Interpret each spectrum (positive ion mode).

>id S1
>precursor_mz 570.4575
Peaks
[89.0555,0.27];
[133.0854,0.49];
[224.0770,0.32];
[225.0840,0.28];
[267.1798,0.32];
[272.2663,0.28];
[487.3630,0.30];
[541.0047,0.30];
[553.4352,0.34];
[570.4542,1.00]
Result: Composition C29H64NO9+; not identified further. A better scan would help confirm this. Some main peaks are unassigned, so the spectrum may be mixed. Retention time: 434 s.

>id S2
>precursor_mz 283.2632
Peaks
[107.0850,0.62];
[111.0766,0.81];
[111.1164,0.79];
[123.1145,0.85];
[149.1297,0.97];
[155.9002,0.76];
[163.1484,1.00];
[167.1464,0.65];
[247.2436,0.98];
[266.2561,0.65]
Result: Composition C18H35O2+; not identified further. Some main peaks are unassigned, so the spectrum may be mixed. Retention time: 480 s.

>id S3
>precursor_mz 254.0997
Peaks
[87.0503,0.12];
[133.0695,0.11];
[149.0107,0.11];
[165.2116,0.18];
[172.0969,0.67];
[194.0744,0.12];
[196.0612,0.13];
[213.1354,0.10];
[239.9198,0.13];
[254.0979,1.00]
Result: Composition C10H17NNaO5+; not identified further. A better scan would help confirm this. Retention time: 490 s.

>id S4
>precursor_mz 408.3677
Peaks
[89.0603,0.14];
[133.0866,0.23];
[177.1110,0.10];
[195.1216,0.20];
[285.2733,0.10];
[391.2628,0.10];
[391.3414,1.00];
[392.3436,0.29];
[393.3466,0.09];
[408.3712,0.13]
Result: Tentative composition C22H50NO5+. Estimated probability 0.57. Retention time: 459 s.
Possible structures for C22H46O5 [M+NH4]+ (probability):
2-[2-[2-(2-tetradecoxyethoxy)ethoxy]ethoxy]ethanol, CCCCCCCCCCCCCCOCCOCCOCCOCCO 37%
other 63%
Peak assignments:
408.3712 = precursor
391.3414 = C22H47O5+ (NH3 lost)
195.1216 = C8H19O5+

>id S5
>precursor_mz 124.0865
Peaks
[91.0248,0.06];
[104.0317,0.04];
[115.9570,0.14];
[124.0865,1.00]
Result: Tentative composition C6H10N3+. A better scan would help confirm this. Retention time: 440 s.

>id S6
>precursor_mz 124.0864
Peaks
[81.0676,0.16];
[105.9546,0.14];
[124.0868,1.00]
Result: Tentative composition C6H10N3+. Retention time: 443 s.

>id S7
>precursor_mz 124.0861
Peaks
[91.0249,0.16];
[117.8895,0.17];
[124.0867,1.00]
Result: Tentative composition C6H10N3+. A better scan would help confirm this. Retention time: 441 s.

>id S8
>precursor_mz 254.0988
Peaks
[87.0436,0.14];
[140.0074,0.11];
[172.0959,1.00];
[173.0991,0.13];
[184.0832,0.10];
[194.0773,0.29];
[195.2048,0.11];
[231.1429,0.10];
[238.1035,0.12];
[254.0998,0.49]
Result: Ion C10H17NNaO5+, likely [M+Na]+ of C10H17NO5; structure open. A better scan would help confirm this. Estimated probability 0.77. Retention time: 494 s.
Possible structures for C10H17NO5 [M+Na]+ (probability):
2-[acetyl(2-acetyloxyethyl)amino]ethyl acetate, CC(=O)OCCN(CCOC(C)=O)C(C)=O 42%
other 58%
Peak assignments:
254.0998 = precursor
194.0773 = C8H13NNaO3+ (C2H4O2 lost)
172.0959 = C8H14NO3+ (C2H3NaO2 lost)
87.0436 = C4H7O2+

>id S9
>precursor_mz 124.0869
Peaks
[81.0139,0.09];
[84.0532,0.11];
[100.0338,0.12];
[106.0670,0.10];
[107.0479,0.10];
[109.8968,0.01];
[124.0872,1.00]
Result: Tentative composition C6H10N3+. A better scan would help confirm this. Retention time: 433 s.

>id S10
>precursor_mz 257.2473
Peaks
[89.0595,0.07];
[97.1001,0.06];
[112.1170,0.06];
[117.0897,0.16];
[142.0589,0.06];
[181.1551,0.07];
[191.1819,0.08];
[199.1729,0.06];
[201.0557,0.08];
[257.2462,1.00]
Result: Tentative composition C16H33O2+. Retention time: 472 s.

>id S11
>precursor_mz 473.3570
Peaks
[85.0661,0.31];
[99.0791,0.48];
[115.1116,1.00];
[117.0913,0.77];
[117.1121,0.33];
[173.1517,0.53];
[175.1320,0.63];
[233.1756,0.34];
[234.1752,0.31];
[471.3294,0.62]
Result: Fragments with one fitting formula: 117.1121 C4H13N4+, 85.0661 C5H9O+. Formula: undetermined. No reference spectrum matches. Retention time: 503 s.

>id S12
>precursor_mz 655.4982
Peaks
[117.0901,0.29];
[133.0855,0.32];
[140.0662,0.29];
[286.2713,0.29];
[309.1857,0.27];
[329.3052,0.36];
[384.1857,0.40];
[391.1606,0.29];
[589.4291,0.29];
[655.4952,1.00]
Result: Tentative composition C34H71O11+. A better scan would help confirm this. Some main peaks are unassigned, so the spectrum may be mixed. Retention time: 453 s.

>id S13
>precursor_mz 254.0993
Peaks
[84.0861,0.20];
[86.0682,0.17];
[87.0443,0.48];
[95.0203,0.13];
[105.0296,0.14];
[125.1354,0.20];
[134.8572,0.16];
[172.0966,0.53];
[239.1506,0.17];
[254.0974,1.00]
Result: Composition C10H17NNaO5+; not identified further. A better scan would help confirm this. Retention time: 489 s.

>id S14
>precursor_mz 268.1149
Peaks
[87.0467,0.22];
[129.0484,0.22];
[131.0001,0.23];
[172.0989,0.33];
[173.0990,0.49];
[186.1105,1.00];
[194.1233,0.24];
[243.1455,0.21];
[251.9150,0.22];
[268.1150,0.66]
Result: Composition C11H19NNaO5+; not identified further. A better scan would help confirm this. Some main peaks are unassigned, so the spectrum may be mixed. Retention time: 506 s.

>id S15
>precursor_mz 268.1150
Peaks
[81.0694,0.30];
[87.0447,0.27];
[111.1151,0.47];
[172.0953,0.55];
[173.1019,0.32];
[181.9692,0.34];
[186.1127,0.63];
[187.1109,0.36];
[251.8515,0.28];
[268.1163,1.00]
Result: Composition C11H19NNaO5+; not identified further. A better scan would help confirm this. Retention time: 484 s.

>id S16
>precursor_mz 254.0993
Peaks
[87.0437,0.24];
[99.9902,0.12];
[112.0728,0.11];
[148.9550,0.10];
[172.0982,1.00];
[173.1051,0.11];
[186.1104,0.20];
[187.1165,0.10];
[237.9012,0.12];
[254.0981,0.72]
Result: Tentatively 2-[acetyl(2-acetyloxyethyl)amino]ethyl acetate, CC(=O)OCCN(CCOC(C)=O)C(C)=O (C10H17NO5, [M+Na]+). A better scan would help confirm this. Estimated probability 0.53. Retention time: 496 s.
Possible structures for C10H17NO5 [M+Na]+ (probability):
2-[acetyl(2-acetyloxyethyl)amino]ethyl acetate, CC(=O)OCCN(CCOC(C)=O)C(C)=O 53%
other 47%
Peak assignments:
254.0981 = precursor
172.0982 = C8H14NO3+ (C2H3NaO2 lost)
112.0728 = C4H11NNaO+
87.0437 = C4H7O2+

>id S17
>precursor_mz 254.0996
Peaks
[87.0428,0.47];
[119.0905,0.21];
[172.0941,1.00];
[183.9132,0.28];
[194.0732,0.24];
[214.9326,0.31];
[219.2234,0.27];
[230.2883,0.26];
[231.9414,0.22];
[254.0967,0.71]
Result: Fragments with one fitting formula: 87.0428 C4H7O2+. Formula: undetermined. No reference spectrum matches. Retention time: 440 s.

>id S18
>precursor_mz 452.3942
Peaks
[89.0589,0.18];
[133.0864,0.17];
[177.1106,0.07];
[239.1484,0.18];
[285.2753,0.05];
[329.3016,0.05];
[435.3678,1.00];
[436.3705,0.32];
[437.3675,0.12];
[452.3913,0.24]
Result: Ion C24H54NO6+, likely [M+NH4]+ of C24H50O6; structure open. Class: Organooxygen compounds. A better scan would help confirm this. Estimated probability 0.93. Retention time: 458 s.
Possible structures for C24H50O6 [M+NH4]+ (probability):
CCCCCCCCCCCCCCOCCOCCOCCOCCOCCO 47%
other 53%
Peak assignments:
452.3913 = precursor
435.3678 = C24H51O6+ (NH3 lost)
239.1484 = C10H23O6+

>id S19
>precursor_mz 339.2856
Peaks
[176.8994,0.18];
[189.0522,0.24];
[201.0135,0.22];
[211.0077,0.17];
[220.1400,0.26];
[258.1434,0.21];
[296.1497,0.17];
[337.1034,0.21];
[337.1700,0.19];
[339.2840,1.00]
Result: Tentative composition C19H40NaO3+. Another ion of the same compound would help confirm this. Retention time: 482 s.

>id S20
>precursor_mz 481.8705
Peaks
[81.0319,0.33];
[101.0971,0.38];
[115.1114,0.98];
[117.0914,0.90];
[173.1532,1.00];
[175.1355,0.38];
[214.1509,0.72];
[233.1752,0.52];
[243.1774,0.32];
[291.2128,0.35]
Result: Fragments with one fitting formula: 101.0971 C6H13O+. Formula: undetermined. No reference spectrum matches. Retention time: 505 s.

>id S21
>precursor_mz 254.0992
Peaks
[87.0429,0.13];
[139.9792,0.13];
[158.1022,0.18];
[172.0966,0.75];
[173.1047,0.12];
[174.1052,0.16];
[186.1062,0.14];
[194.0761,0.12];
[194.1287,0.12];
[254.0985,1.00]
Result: Composition C10H17NNaO5+; not identified further. A better scan would help confirm this. Retention time: 500 s.

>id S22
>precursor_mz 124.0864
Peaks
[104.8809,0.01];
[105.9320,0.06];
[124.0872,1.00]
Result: Composition C6H10N3+; not identified further. A better scan would help confirm this. Retention time: 478 s.

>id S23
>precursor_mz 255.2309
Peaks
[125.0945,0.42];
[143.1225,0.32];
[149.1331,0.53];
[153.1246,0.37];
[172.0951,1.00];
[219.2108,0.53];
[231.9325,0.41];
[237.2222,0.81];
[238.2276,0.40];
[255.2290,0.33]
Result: Tentative composition C16H31O2+. Some main peaks are unassigned, so the spectrum may be mixed. Retention time: 446 s.

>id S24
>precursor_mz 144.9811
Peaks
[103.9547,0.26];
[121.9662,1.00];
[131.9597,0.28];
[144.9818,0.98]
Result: Likely inorganic or metal-containing ion. Estimated probability 0.80. Retention time: 469 s.

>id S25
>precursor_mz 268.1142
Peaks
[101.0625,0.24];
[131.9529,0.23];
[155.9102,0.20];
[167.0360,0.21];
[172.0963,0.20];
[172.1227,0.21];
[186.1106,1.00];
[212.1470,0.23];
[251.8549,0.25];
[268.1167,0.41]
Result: Composition C11H19NNaO5+; not identified further. A better scan would help confirm this. Retention time: 482 s.

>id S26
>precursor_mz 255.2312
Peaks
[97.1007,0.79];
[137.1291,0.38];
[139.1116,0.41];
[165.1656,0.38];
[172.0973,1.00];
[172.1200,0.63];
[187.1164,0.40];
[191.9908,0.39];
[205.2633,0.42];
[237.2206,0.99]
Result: Tentative composition C16H31O2+. Some main peaks are unassigned, so the spectrum may be mixed. Retention time: 444 s.

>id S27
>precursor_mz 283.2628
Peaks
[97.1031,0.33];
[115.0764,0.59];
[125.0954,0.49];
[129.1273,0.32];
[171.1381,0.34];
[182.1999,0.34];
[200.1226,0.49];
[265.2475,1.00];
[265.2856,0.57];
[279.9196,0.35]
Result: Composition C18H35O2+; not identified further. Some main peaks are unassigned, so the spectrum may be mixed. Retention time: 483 s.

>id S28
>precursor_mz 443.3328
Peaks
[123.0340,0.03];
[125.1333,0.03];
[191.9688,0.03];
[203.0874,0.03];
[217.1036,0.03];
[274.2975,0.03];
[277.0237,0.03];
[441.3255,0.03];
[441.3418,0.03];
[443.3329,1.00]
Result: Tentative composition C23H48NaO6+. Another ion of the same compound would help confirm this. Retention time: 435 s.

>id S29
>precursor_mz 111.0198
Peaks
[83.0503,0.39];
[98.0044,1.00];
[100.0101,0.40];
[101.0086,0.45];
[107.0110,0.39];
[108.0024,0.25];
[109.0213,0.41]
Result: Tentative composition C2H8O3P+. A better scan would help confirm this. Some main peaks are unassigned, so the spectrum may be mixed. Retention time: 472 s.

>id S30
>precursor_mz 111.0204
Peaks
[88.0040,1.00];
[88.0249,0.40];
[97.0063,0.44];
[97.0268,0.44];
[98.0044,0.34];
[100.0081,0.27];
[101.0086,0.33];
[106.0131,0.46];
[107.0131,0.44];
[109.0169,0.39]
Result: Tentative composition C2H8O3P+. A better scan would help confirm this. Some main peaks are unassigned, so the spectrum may be mixed. Retention time: 467 s.

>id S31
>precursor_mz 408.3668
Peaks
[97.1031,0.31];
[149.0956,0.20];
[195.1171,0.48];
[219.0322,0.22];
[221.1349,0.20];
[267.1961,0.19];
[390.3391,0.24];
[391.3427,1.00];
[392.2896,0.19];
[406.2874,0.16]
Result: Tentative composition C22H50NO5+. A better scan would help confirm this. Retention time: 461 s.

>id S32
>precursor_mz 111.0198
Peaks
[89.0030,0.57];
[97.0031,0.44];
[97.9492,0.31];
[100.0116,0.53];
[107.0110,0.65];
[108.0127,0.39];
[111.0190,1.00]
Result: Tentative composition C2H8O3P+. A better scan would help confirm this. Some main peaks are unassigned, so the spectrum may be mixed. Retention time: 480 s.

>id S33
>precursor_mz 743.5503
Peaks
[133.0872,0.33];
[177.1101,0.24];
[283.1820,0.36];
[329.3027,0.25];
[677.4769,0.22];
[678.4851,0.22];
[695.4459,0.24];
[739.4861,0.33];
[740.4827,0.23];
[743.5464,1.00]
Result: Tentative composition C38H79O13+. Some main peaks are unassigned, so the spectrum may be mixed. Retention time: 450 s.

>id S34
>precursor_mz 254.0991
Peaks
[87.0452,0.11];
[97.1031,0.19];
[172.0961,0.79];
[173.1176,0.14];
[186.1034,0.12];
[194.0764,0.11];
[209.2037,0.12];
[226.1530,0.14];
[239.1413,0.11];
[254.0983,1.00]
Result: Tentative composition C10H17NNaO5+. A better scan would help confirm this. Retention time: 466 s.

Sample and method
Sample origin: Homo sapiens
Mass spectrometer: maXis
Clinical group: healthy
Method: C18 positive ESI, maXis Q-TOF
Time: week 0
Material: skin swab, Arm
Treatment: personal products before study
Study: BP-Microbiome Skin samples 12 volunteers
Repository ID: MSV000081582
